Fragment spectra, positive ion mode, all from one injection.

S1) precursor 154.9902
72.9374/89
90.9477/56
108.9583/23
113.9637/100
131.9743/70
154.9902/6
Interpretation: Reads as inorganic or metal-containing ion. tR 610 s.

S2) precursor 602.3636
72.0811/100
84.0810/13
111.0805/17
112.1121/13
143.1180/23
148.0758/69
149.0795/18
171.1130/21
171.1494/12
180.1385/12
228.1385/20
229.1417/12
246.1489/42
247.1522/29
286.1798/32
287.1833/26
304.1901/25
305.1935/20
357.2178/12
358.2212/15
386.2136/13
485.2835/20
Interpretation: Low-mass fragments fit 171.1494 C9H19N2O+, 171.1130 C8H15N2O2+, 143.1180 C7H15N2O+, 112.1121 C7H14N+, 111.0805 C7H11O+, 84.0810 C5H10N+, 72.0811 C4H10N+. Ranked ion formulas (unconfirmed): C29H52N3O10+ (95% of fragment height). tR 619 s.

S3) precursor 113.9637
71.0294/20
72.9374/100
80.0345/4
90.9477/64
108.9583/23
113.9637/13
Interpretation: Likely iron adduct ion: FeC2H4NO+. tR 623 s.

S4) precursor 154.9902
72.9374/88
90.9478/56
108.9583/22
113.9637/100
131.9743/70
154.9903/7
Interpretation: Reads as inorganic or metal-containing ion. tR 624 s.

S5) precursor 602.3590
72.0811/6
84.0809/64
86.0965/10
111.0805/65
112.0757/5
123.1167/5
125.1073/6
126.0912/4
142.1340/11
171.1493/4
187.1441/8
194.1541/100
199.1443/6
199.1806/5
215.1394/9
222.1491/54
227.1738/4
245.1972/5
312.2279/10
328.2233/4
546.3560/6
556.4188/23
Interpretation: Low-mass fragments fit 142.1340 C7H16N3+, 125.1073 C7H13N2+, 112.0757 C6H10NO+, 111.0805 C7H11O+, 86.0965 C5H12N+, 84.0809 C5H10N+, 72.0811 C4H10N+. Possible markers: 84.0809 (lysine or pipecolate immonium). Ranked ion formulas (unconfirmed): C36H48N3O5+ (91% of fragment height). tR 625 s.

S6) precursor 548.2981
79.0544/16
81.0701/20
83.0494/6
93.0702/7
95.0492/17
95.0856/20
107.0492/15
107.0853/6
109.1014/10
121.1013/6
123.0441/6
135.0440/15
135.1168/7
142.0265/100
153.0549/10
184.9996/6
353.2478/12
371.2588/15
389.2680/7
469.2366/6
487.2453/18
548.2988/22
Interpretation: [M+H]+ of C26H46NO9P, probably AKML D, CC1CCCC=CCCCCCCCCC(O)C(O)C2OC2C(OP(=O)(O)OCCN)CC=CC(=O)O1. tR 625 s.
Peak formulas, by exact mass: 548.2988: C26H47NO9P+ (precursor); 487.2453: C24H40O8P+; 469.2366: C24H38O7P+; 389.2680: C24H37O4+; 371.2588: C24H35O3+; 353.2478: C24H33O2+; 184.9996: C7H6O4P+; 153.0549: C8H9O3+; 142.0265: C2H9NO4P+; 135.1168: C10H15+; 135.0440: C8H7O2+; 123.0441: C7H7O2+; 121.1013: C9H13+; 109.1014: C8H13+; 107.0853: C8H11+; 107.0492: C7H7O+; 95.0856: C7H11+; 95.0492: C6H7O+; 93.0702: C7H9+; 83.0494: C5H7O+; 81.0701: C6H9+; 79.0544: C6H7+
Candidates for C26H46NO9P [M+H]+, with the chance of each: AKML D, CC1CCCC=CCCCCCCCCC(O)C(O)C2OC2C(OP(=O)(O)OCCN)CC=CC(=O)O1 0.73; none of these 0.27

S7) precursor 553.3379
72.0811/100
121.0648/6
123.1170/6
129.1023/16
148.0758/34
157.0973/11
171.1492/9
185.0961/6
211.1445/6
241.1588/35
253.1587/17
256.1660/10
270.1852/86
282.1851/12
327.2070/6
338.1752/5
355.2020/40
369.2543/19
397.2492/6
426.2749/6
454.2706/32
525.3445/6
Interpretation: Low-mass fragments fit 171.1492 C9H19N2O+, 157.0973 C7H13N2O2+, 129.1023 C6H13N2O+, 123.1170 C9H15+, 121.0648 C8H9O+, 72.0811 C4H10N+. Ranked ion formulas (unconfirmed): C31H45N4O5+ (100% of fragment height). tR 629 s.

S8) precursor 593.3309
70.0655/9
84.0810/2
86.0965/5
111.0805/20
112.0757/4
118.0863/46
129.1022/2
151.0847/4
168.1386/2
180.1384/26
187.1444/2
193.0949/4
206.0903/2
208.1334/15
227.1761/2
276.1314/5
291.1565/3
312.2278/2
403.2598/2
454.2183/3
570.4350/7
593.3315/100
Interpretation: Low-mass fragments fit 118.0863 C5H12NO2+, 112.0757 C6H10NO+, 111.0805 C7H11O+, 86.0965 C5H12N+, 70.0655 C4H8N+. Possible markers: 70.0655 (proline immonium). tR 630 s.

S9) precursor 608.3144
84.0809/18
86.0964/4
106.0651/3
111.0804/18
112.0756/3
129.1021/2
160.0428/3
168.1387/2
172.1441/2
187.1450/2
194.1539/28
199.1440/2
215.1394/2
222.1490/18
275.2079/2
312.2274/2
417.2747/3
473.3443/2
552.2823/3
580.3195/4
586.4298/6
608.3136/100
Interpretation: Precursor loses CO to 580.3195. Low-mass fragments fit 172.1441 C8H18N3O+, 168.1387 C10H18NO+, 129.1021 C6H13N2O+, 112.0756 C6H10NO+, 111.0804 C7H11O+, 106.0651 C7H8N+, 86.0964 C5H12N+, 84.0809 C5H10N+. Possible markers: 84.0809 (lysine or pipecolate immonium). tR 632 s.

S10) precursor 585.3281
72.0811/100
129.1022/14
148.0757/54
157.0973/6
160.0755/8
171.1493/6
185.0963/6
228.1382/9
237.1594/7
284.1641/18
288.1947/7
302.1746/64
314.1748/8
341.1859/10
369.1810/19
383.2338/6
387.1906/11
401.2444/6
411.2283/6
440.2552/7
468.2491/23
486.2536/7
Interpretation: Ion C31H45N4O7+, likely [M+H]+ of C31H44N4O7; structure open. tR 632 s.
Peak formulas, by exact mass: 468.2491: C26H34N3O5+; 440.2552: C25H34N3O4+; 411.2283: C24H31N2O4+; 401.2444: C23H33N2O4+; 387.1906: C21H27N2O5+; 383.2338: C23H31N2O3+; 369.1810: C21H25N2O4+; 341.1859: C20H25N2O3+; 314.1748: C19H24NO3+; 302.1746: C18H24NO3+; 284.1641: C18H22NO2+; 237.1594: C13H21N2O2+; 228.1382: C15H18NO+; 185.0963: C13H13O+; 171.1493: C9H19N2O+; 160.0755: C10H10NO+; 157.0973: C7H13N2O2+; 148.0757: C9H10NO+; 129.1022: C6H13N2O+; 72.0811: C4H10N+

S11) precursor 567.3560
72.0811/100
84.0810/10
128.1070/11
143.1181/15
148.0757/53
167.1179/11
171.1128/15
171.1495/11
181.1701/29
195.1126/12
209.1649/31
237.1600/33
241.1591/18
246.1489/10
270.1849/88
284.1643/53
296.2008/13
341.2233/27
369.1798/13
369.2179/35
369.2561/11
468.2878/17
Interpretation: Low-mass fragments fit 171.1495 C9H19N2O+, 171.1128 C8H15N2O2+, 167.1179 C9H15N2O+, 143.1181 C7H15N2O+, 128.1070 C7H14NO+, 84.0810 C5H10N+, 72.0811 C4H10N+. tR 635 s.

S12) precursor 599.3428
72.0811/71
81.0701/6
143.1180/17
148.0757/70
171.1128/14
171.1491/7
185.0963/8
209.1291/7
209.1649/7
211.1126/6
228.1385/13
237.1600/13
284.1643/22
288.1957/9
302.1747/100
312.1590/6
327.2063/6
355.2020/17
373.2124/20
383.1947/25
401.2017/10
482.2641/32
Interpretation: Best ion formula, uncertain: C32H47N4O7+. tR 637 s.
Peak formulas, by exact mass: 482.2641: C27H36N3O5+; 401.2017: C17H29N4O7+; 383.1947: C19H29NO7+•; 373.2124: C21H29N2O4+; 355.2020: C21H27N2O3+; 327.2063: C20H27N2O2+; 312.1590: C19H22NO3+; 302.1747: C18H24NO3+; 288.1957: C18H26NO2+; 284.1643: C18H22NO2+; 237.1600: C13H21N2O2+; 228.1385: C15H18NO+; 211.1126: C15H15O+; 209.1649: C12H21N2O+; 209.1291: C11H17N2O2+; 185.0963: C13H13O+; 171.1491: C9H19N2O+; 171.1128: C8H15N2O2+; 148.0757: C9H10NO+; 143.1180: C7H15N2O+; 81.0701: C6H9+; 72.0811: C4H10N+

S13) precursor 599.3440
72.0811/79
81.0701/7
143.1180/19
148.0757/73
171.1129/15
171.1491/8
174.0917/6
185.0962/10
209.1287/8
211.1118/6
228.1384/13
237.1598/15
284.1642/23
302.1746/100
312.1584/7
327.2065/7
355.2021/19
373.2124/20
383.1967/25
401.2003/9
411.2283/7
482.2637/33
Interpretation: Best ion formula, uncertain: C32H47N4O7+. tR 640 s.
Peak formulas, by exact mass: 482.2637: C27H36N3O5+; 411.2283: C24H31N2O4+; 383.1967: C22H27N2O4+; 373.2124: C21H29N2O4+; 355.2021: C21H27N2O3+; 327.2065: C20H27N2O2+; 302.1746: C18H24NO3+; 284.1642: C18H22NO2+; 237.1598: C13H21N2O2+; 228.1384: C15H18NO+; 211.1118: C15H15O+; 209.1287: C11H17N2O2+; 185.0962: C13H13O+; 174.0917: C11H12NO+; 171.1491: C9H19N2O+; 171.1129: C8H15N2O2+; 148.0757: C9H10NO+; 143.1180: C7H15N2O+; 81.0701: C6H9+; 72.0811: C4H10N+

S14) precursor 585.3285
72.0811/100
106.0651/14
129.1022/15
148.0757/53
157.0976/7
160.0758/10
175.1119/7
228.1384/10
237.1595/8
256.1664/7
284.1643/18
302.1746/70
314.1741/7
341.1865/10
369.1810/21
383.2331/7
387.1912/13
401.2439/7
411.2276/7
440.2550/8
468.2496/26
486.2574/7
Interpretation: Ion C31H45N4O7+, likely [M+H]+ of C31H44N4O7; structure open. tR 641 s.
Peak formulas, by exact mass: 468.2496: C26H34N3O5+; 440.2550: C25H34N3O4+; 411.2276: C24H31N2O4+; 401.2439: C23H33N2O4+; 387.1912: C21H27N2O5+; 383.2331: C23H31N2O3+; 369.1810: C21H25N2O4+; 341.1865: C20H25N2O3+; 302.1746: C18H24NO3+; 284.1643: C18H22NO2+; 256.1664: C12H22N3O3+; 237.1595: C13H21N2O2+; 228.1384: C15H18NO+; 175.1119: C12H15O+; 160.0758: C10H10NO+; 157.0976: C7H13N2O2+; 148.0757: C9H10NO+; 129.1022: C6H13N2O+; 106.0651: C7H8N+; 72.0811: C4H10N+

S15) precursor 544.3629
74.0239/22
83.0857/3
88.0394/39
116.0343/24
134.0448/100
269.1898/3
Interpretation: Best ion formula, uncertain: C32H50NO6+. This ion alone may not settle the call. tR 643 s.
Peak formulas, by exact mass: 134.0448: C4H8NO4+; 116.0343: C4H6NO3+; 88.0394: C3H6NO2+; 74.0239: C2H4NO2+

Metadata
Sample origin: Penicillium
Acquired on: Q Exactive
Preparation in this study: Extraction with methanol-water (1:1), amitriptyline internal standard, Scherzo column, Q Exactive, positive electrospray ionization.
Time: 1 month
Method: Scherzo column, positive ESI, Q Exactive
Extract: methanol-water (1:1)
Material: fungal Mycelia
Dataset: Tomato Endophyte Positive Mode
